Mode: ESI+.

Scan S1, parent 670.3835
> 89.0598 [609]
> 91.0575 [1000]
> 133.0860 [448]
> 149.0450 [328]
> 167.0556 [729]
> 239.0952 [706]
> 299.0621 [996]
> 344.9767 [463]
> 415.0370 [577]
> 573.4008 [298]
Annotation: Ion formula probably C31H60NO12S+. A better scan would help confirm this. tR 13.1 min.
Fragment ions: 89.0598: C4H9O2+; 91.0575: C4H11S+; 133.0860: C6H13O3+; 149.0450: C5H9O5+; 167.0556: C5H11O6+; 239.0952: C9H19O5S+; 299.0621: C9H15O11+; 573.4008: C31H57O9+ (H3NO3S lost)

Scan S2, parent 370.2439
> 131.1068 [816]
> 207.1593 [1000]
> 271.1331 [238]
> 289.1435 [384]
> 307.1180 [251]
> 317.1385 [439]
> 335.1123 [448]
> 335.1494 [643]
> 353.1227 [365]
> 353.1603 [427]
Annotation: The ion is C16H36NO8+. A better scan would help confirm this. Much of the strong signal is not assigned to this ion. tR 4.9 min.

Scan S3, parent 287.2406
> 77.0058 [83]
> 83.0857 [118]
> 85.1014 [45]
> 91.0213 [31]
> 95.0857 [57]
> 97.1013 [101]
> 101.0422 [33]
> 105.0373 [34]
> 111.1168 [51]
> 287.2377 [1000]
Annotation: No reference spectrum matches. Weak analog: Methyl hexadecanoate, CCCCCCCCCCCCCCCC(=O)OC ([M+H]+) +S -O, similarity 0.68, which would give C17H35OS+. Candidate ion formulas, none certain: C17H35OS+ (90% of fragment height). By mass alone: 111.1168 C8H15+, 97.1013 C7H13+, 85.1014 C6H13+, 83.0857 C6H11+. tR 13.0 min.

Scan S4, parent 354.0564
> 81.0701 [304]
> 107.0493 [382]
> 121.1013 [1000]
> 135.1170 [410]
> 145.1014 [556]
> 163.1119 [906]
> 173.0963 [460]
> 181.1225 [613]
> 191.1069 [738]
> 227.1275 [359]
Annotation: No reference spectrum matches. Candidate ion formulas, none certain: C16H17ClNO4S+ (80% of fragment height). By mass alone: 145.1014 C11H13+, 135.1170 C10H15+, 121.1013 C9H13+, 107.0493 C7H7O+, 81.0701 C6H9+. tR 7.2 min.

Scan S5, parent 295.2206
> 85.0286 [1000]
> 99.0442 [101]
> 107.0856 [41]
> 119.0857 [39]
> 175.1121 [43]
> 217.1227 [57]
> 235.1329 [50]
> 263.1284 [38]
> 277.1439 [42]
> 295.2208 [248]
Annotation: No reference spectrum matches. No formula scored well. By mass alone: 85.0286 C4H5O2+. tR 7.6 min.

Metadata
Source given for the study: environmental samples
Mass spectrometer: Q Exactive
Study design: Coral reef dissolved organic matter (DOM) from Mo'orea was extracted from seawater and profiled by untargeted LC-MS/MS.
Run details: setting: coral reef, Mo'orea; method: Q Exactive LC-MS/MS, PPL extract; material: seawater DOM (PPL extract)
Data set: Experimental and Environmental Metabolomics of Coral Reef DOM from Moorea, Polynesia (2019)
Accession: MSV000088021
